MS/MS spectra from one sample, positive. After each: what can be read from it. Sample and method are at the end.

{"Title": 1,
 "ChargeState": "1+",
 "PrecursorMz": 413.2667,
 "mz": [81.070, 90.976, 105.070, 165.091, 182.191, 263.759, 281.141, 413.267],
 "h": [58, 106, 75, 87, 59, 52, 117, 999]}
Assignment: Tentative composition C26H37O4+. A better scan would help confirm this. Elutes at 389 s.

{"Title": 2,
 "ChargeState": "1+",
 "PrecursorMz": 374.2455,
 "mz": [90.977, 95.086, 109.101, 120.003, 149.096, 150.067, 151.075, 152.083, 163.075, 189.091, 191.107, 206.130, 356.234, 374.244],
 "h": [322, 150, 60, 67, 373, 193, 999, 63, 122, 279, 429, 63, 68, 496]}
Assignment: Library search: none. Formula candidates: C19H37NO4P+ 0.41. Small ions: 149.096 C10H13O+, 109.101 C8H13+, 95.086 C7H11+. Elutes at 389 s.

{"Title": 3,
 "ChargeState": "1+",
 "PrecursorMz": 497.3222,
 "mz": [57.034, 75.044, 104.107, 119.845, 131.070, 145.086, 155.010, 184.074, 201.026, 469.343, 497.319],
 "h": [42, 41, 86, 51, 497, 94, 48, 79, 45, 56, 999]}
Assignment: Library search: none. Formula candidates: C26H45N2O7+ 0.18. Small ions: 145.086 C7H13O3+, 131.070 C6H11O3+, 104.107 C5H14NO+, 75.044 C3H7O2+, 57.034 C3H5O+. Elutes at 391 s.
